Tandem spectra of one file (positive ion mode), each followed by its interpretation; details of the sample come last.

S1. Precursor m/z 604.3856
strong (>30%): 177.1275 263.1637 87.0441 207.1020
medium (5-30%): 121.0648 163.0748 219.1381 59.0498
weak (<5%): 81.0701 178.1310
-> Assigned ions: 263.1637 C16H23O3+, 177.1275 C12H17O+. [M+NH4]+ of C34H50O8, probably Cc1cc(CCC(=O)OCCOCCOCCOC(=O)CCc2cc(C)c(O)c(C(C)(C)C)c2)cc(C(C)(C)C)c1O. Estimated probability 0.84. RT 8.4 min.
Structure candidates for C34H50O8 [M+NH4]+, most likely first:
- Cc1cc(CCC(=O)OCCOCCOCCOC(=O)CCc2cc(C)c(O)c(C(C)(C)C)c2)cc(C(C)(C)C)c1O: 0.84
- none of these: 0.16

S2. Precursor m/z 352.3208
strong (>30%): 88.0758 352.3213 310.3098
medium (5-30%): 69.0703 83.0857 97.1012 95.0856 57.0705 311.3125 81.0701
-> Precursor loses C2H2O to 310.3098. Composition C22H42NO2+; not identified further. This scan alone may not settle the call. Estimated probability 0.93. RT 8.4 min.

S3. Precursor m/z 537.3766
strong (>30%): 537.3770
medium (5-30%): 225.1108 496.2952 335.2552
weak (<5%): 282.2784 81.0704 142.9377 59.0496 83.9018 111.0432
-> Fragment formulas: 335.2552 C19H36NaO3+, 225.1108 C10H18NaO4+, 81.0704 C6H9+. Likely formula C29H54O7 ([M+Na]+, ion C29H54NaO7+). Estimated probability 0.95. RT 8.5 min.
Structure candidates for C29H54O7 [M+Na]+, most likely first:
- CCCCCCCCC(O)C(CCCCCCCC(=O)OC)OC(=O)CCCCCCCCC(=O)O: 0.09
- none of these: 0.91

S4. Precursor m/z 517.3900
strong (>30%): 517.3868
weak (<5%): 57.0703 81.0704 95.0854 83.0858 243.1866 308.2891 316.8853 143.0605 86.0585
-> Composition C32H53O5+; not identified further. This scan alone may not settle the call. Estimated probability 0.93. RT 8.5 min.

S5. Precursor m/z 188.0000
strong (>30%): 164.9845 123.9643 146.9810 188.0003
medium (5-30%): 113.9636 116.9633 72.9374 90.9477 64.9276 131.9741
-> Reads as inorganic or metal-containing ion. Estimated probability 0.80. RT 8.5 min.

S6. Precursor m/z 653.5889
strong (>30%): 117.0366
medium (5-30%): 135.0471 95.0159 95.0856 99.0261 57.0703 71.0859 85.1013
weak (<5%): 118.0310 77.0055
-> Low-mass fragments fit 95.0856 C7H11+, 71.0859 C5H11+, 57.0703 C4H9+. Candidate ion formulas, none certain: C41H81O3S+, score 0.21. RT 8.5 min.

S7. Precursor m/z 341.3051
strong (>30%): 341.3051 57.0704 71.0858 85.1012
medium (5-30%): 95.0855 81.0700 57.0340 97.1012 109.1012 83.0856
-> Main product ions: 95.0855 C7H11+, 85.1012 C6H13+, 71.0858 C5H11+, 57.0704 C4H9+. Tentatively the lipid MG 18:0 (C21H42O4, [M+H-H2O]+). Estimated probability 0.58. RT 8.5 min.

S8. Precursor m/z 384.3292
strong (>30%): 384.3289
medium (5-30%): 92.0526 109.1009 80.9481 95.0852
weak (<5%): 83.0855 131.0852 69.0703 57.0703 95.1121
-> Low-mass fragments fit 109.1009 C8H13+, 95.0852 C7H11+, 83.0855 C6H11+. RT 8.5 min.

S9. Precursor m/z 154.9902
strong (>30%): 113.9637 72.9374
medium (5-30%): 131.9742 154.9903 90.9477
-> Reads as inorganic or metal-containing ion. Estimated probability 0.80. RT 8.5 min.

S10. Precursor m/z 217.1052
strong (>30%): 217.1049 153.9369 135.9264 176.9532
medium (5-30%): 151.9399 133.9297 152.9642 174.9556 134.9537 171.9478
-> Reads as inorganic or metal-containing ion. This scan alone may not settle the call. Estimated probability 0.78. RT 8.6 min.

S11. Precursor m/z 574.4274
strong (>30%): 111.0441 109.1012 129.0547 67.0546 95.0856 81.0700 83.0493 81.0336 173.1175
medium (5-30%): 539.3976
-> Low-mass fragments fit 129.0547 C6H9O3+, 111.0441 C6H7O2+, 109.1012 C8H13+. RT 8.6 min.

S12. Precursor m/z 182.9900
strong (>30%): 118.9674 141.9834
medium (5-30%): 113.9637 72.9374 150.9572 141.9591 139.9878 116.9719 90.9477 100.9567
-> Reads as inorganic or metal-containing ion. Estimated probability 0.80. RT 8.6 min.

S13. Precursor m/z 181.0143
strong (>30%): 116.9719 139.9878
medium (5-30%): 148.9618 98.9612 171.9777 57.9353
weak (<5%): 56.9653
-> Reads as inorganic or metal-containing ion. Estimated probability 0.80. RT 8.6 min.

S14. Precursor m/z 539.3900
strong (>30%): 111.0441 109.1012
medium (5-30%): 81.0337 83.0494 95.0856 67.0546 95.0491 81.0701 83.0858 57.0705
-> Low-mass fragments fit 111.0441 C6H7O2+, 109.1012 C8H13+, 81.0337 C5H5O+. Candidate ion formulas, none certain: C26H55N2O9+, score 0.23; C38H51O2+, score 0.11. RT 8.6 min.

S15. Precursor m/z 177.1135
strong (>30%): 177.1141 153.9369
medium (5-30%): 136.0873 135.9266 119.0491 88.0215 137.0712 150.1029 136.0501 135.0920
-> Precursor loses HCN to 150.1029. Ion formula probably C9H13N4+. This scan alone may not settle the call. RT 8.6 min.

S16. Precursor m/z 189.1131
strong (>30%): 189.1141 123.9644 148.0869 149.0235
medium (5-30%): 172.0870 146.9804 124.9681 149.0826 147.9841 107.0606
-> Precursor loses NH3 to 172.0870. Composition C10H13N4+; not identified further. May be an in-source fragment. RT 8.6 min.

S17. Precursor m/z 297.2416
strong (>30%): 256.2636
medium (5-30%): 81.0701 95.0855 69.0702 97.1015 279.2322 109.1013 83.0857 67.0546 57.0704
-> Precursor loses H2O to 279.2322. Fragments: 95.0855 C7H11+, 81.0701 C6H9+. Composition C18H33O3+; not identified further. Estimated probability 1.00. RT 8.6 min.

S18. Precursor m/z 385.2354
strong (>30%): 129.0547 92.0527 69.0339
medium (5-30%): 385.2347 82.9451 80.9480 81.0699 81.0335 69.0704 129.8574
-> [M+Na]+ of C22H34O4; a weak lead is Diheptyl phthalate, CCCCCCCOC(=O)c1ccccc1C(=O)OCCCCCCC or something close to it. Likely class: Benzene and substituted derivatives. This ion alone may not settle the call. Estimated probability 0.59. RT 8.6 min.

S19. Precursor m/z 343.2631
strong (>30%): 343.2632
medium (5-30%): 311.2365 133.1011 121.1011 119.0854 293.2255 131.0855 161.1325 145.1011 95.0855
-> Precursor loses CH4O to 311.2365. Fragments: 311.2365 C22H31O+, 133.1011 C10H13+. Tentatively the lipid FA 22:6 methyl ester (C23H34O2, [M+H]+). Estimated probability 0.55. RT 8.7 min.

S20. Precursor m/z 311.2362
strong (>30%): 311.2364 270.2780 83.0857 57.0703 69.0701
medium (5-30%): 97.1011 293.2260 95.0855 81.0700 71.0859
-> Precursor loses H2O to 293.2260. Assigned ions: 97.1011 C7H13+, 83.0857 C6H11+, 69.0701 C5H9+, 57.0703 C4H9+. Composition C22H31O+; not identified further. May be an in-source fragment. Estimated probability 0.97. RT 8.7 min.

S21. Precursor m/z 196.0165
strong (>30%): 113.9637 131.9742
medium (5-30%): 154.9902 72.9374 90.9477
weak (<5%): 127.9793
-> Reads as inorganic or metal-containing ion. Estimated probability 0.80. RT 8.7 min.

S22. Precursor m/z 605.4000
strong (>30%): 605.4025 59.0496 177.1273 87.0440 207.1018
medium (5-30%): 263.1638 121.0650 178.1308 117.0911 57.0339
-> Ion formula probably C33H58NaO8+. This ion alone may not settle the call. Estimated probability 0.52. RT 8.7 min.

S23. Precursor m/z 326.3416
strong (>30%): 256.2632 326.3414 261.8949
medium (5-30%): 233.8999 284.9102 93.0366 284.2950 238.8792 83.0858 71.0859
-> Precursor loses C3H6 to 284.2950. Fragment formulas: 284.2950 C18H38NO+, 256.2632 C16H34NO+. Ion formula probably C21H44NO+. Estimated probability 0.66. RT 8.7 min.

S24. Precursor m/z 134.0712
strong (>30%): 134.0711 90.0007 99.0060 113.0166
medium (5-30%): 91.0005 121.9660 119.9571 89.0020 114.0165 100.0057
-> Ion formula probably C7H8N3+. May be an in-source fragment. Some main peaks are unassigned, so the spectrum may be mixed. RT 8.7 min.

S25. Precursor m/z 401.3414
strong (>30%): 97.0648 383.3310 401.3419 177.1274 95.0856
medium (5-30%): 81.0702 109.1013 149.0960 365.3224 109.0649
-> Precursor loses H2O to 383.3310. Peaks explained: 383.3310 C27H43O+, 177.1274 C12H17O+, 97.0648 C6H9O+. [M+H]+ of C27H44O2; best candidate, uncertain: 7-alpha-hydroxy-4-cholesten-3-one, CC(C)CCCC(C)C1CCC2C3C(O)CC4=CC(=O)CCC4(C)C3CCC12C. Estimated probability 0.53. RT 8.7 min.
Structure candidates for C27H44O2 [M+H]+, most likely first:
- 7-alpha-hydroxy-4-cholesten-3-one, CC(C)CCCC(C)C1CCC2C3C(O)CC4=CC(=O)CCC4(C)C3CCC12C: 0.53
- CC(C)CCCC(C)C1CC(O)C2C3CC=C4CC(=O)CCC4(C)C3CCC12C: 0.08
- CC(C)CCCC(C)C1CCC2C3CC(O)C4=CC(=O)CCC4(C)C3CCC12C: 0.06
- CC(C)CCCC(C)C1CCC2C3CCC4=CC(=O)CCC4(C)C3C(O)CC12C: 0.05
- CC(C)CCCC(C)C1CCC2C3CCC4=CC(=O)CC(O)C4(C)C3CCC12C: 0.04
- none of these: 0.24

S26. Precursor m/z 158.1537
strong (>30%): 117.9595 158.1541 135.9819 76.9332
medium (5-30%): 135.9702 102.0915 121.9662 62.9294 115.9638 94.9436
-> Precursor loses C4H8 to 102.0915. Likely formula C9H19NO ([M+H]+, ion C9H20NO+). Some main peaks are unassigned, so the spectrum may be mixed. RT 8.7 min.

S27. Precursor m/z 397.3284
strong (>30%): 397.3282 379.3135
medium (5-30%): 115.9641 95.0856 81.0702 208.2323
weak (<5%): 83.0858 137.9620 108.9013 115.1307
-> Ion formula probably C22H46NaO4+. This ion alone may not settle the call. RT 8.7 min.

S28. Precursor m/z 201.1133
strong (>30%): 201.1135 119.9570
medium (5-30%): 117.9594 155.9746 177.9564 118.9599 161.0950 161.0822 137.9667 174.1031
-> Reads as inorganic or metal-containing ion. Estimated probability 0.80. RT 8.7 min.

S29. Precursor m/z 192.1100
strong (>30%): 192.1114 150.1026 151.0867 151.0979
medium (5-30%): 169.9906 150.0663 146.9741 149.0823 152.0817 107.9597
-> Low-mass fragments fit 151.0979 C7H11N4+, 150.1026 C8H12N3+, 149.0823 C7H9N4+. RT 8.7 min.

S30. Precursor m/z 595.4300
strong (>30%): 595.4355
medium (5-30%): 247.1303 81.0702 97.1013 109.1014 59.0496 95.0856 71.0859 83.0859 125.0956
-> Low-mass fragments fit 109.1014 C8H13+, 97.1013 C7H13+, 81.0702 C6H9+. RT 8.7 min.

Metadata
Sample origin: Mus musculus
MS platform: Q Exactive
Study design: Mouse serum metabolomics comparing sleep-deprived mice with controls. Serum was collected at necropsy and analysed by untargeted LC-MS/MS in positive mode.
Material: serum
Extract: methanol-water (4:1)
Method: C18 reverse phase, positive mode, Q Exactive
Treatment: sleep deprivation
Strain: C57BL/6N
Title: ONR Primary - plasma
MassIVE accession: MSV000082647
